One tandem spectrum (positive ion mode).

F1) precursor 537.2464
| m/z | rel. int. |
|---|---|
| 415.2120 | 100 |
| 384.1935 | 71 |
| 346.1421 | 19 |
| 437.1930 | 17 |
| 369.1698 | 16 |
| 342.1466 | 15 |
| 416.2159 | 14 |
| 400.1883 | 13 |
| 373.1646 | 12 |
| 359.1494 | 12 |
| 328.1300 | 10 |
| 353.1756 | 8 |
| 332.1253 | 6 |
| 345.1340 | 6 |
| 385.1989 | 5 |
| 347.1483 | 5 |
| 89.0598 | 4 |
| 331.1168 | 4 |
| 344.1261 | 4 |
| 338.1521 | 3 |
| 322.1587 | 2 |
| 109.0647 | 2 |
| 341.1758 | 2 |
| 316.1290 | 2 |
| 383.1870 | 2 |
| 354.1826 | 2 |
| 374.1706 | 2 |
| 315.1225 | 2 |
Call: Candidate ion formulas, none certain: C29H38NaO8+, score 0.25. Retention time: 13.8 min.

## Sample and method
Acquired on: Q-Exactive plus
Preparation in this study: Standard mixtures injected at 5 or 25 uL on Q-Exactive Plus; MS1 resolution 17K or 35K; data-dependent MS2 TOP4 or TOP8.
Run type: standard
Method: MS1 resolution 17K, TOP4
Material: NIH standard mixture
Dose: concentration level 1
Title: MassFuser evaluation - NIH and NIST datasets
